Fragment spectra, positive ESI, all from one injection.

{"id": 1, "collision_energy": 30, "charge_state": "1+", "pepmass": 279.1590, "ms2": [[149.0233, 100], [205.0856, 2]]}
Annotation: [M+H]+ of C16H22O4; a weak lead is Dibutyl phthalate, CCCCOC(=O)c1ccccc1C(=O)OCCCC or something close to it. Class: Benzene and substituted derivatives. It comes off at 9.3 min.
Assigned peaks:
  m/z 149.0233 C8H5O3+
Structure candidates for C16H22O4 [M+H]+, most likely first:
  0.44 Dibutyl phthalate, CCCCOC(=O)c1ccccc1C(=O)OCCCC
  0.05 Diisobutyl phthalate, CC(C)COC(=O)c1ccccc1C(=O)OCC(C)C
  0.05 Octyl hydrogen phthalate, CCCCCCCCOC(=O)c1ccccc1C(=O)O
  0.46 other

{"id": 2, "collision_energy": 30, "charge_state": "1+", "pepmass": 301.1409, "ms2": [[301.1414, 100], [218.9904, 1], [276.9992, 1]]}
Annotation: Ion formula C16H22NaO4+; adduct and structure open. A better scan would help confirm this. It comes off at 9.2 min.

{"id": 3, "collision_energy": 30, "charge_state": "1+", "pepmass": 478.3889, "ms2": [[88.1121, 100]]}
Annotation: Ion formula C29H52NO4+; adduct and structure open. Class: Steroids and steroid derivatives. A better scan would help confirm this. It comes off at 9.3 min.
Assigned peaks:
  m/z 88.1121 C5H14N+

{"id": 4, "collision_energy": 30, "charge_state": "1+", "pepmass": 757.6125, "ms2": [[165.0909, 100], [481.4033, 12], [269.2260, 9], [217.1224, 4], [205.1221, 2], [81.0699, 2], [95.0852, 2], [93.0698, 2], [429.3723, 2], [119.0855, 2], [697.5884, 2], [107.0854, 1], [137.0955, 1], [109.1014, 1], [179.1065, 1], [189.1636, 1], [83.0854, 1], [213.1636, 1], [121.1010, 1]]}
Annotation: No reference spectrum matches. Ranked ion formulas (unconfirmed): C51H81O4+ (score 0.82, explains 93%). The first would be C51H80O4 as [M+H]+. If C51H81O4+: fragments: 481.4033 C33H53O2+, 269.2260 C20H29+, 165.0909 C10H13O2+. It comes off at 9.2 min.

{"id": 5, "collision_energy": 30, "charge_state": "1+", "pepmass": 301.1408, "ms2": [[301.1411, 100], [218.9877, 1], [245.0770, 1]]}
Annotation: Ion formula C16H22NaO4+; adduct and structure open. A better scan would help confirm this. It comes off at 9.1 min.

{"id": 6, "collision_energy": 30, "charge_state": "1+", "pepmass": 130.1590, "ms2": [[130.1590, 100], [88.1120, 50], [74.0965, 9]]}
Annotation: Ion formula C8H20N+; adduct and structure open. Class: Organonitrogen compounds. It comes off at 9.2 min.
Assigned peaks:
  m/z 130.1590 precursor
  m/z 88.1120 C5H14N+ loss of C3H6
  m/z 74.0965 C4H12N+ loss of C4H8

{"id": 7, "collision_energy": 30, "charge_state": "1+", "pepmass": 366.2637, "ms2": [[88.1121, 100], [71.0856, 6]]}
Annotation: Tentative composition C21H36NO4+. It comes off at 9.1 min.
Assigned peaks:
  m/z 88.1121 C5H14N+
  m/z 71.0856 C5H11+

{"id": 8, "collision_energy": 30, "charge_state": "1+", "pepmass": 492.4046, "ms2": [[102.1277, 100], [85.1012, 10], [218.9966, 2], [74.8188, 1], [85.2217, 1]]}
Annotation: Tentative composition C30H54NO4+. It comes off at 9.0 min.
Assigned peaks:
  m/z 102.1277 C6H16N+
  m/z 85.1012 C6H13+

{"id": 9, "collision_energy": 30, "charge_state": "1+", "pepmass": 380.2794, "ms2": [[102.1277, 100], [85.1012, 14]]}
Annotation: Tentative composition C22H38NO4+. It comes off at 9.0 min.
Assigned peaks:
  m/z 102.1277 C6H16N+
  m/z 85.1012 C6H13+

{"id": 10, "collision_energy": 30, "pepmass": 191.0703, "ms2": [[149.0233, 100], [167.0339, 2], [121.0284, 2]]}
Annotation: Ion formula C11H11O3+; adduct and structure open. It comes off at 9.5 min.
Assigned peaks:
  m/z 149.0233 C8H5O3+ loss of C3H6
Structure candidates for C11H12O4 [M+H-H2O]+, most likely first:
  0.40 2-propoxycarbonylbenzoic acid, CCCOC(=O)c1ccccc1C(=O)O
  0.60 other

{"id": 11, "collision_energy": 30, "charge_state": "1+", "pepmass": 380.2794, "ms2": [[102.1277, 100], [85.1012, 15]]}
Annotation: Tentative composition C22H38NO4+. It comes off at 9.0 min.
Assigned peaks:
  m/z 102.1277 C6H16N+
  m/z 85.1012 C6H13+

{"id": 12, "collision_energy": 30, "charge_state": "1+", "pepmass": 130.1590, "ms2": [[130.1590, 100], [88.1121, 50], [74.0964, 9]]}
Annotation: Ion formula C8H20N+; adduct and structure open. Class: Organonitrogen compounds. It comes off at 9.2 min.
Assigned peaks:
  m/z 130.1590 precursor
  m/z 88.1121 C5H14N+ loss of C3H6
  m/z 74.0964 C4H12N+ loss of C4H8

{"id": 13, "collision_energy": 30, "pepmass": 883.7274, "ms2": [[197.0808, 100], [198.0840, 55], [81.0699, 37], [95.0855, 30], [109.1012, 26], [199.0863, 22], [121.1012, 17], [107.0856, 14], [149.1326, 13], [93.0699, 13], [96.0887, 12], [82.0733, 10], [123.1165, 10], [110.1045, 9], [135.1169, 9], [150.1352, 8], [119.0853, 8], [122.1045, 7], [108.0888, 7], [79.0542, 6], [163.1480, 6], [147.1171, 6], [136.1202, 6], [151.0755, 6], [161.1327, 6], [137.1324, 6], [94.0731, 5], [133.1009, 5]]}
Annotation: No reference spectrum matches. No formula scored well. Small ions: 163.1480 C12H19+, 161.1327 C12H17+, 151.0755 C9H11O2+, 149.1326 C11H17+, 147.1171 C11H15+, 137.1324 C10H17+, 135.1169 C10H15+, 123.1165 C9H15+, 121.1012 C9H13+, 119.0853 C9H11+, 109.1012 C8H13+, 107.0856 C8H11+, 95.0855 C7H11+, 93.0699 C7H9+, 81.0699 C6H9+, 79.0542 C6H7+. It comes off at 9.3 min.

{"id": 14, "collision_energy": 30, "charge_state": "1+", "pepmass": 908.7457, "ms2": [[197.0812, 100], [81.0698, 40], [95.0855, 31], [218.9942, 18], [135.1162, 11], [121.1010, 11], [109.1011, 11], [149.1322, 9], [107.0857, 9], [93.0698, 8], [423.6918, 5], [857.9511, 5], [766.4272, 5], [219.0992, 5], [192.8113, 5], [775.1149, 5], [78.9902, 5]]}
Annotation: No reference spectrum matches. No formula scored well. Small ions: 149.1322 C11H17+, 121.1010 C9H13+, 109.1011 C8H13+, 107.0857 C8H11+, 95.0855 C7H11+, 93.0698 C7H9+, 81.0698 C6H9+. It comes off at 9.3 min.

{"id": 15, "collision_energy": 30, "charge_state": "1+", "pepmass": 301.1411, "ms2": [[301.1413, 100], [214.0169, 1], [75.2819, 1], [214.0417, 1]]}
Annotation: Ion formula C16H22NaO4+; adduct and structure open. This ion alone may not settle the call. It comes off at 9.4 min.

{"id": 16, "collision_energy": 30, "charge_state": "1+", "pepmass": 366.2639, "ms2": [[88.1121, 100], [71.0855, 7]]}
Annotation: Tentative composition C21H36NO4+. It comes off at 9.0 min.
Assigned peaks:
  m/z 88.1121 C5H14N+
  m/z 71.0855 C5H11+

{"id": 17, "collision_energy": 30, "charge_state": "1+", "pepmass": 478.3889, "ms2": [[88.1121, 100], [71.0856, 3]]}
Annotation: Tentative composition C29H52NO4+. It comes off at 9.4 min.
Assigned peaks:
  m/z 88.1121 C5H14N+

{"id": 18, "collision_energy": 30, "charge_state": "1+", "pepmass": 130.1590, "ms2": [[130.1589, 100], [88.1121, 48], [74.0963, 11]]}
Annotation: Ion formula C8H20N+; adduct and structure open. Class: Organonitrogen compounds. It comes off at 9.1 min.
Assigned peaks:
  m/z 130.1589 precursor
  m/z 88.1121 C5H14N+ loss of C3H6
  m/z 74.0963 C4H12N+ loss of C4H8

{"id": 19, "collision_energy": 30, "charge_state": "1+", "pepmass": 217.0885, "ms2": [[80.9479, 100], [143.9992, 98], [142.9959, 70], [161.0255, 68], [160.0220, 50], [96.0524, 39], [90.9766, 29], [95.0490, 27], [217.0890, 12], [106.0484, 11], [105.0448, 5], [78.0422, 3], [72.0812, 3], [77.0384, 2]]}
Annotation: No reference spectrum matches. No formula scored well. Precursor loses C4H8 to 161.0255. Small ions: 95.0490 C6H7O+. It comes off at 9.1 min.

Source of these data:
Sample origin: Homo sapiens
Mass spectrometer: Thermo Q Exactive HF hybrid Orbitrap
Study design: Human iPSC-derived cardiomyocytes with HADHA mutation or knockout were compared with wild type after fatty acid supplementation. Untargeted lipidomics was used to study fatty acid oxidation defects and cardiolipin remodeling.
Sample metadata: mass range: lowmz; method: reversed phase C18, positive mode; genotype: HADHA mutant; time: 12 days; treatment: fatty acid supplementation; material: iPSC-derived cardiomyocytes
Study: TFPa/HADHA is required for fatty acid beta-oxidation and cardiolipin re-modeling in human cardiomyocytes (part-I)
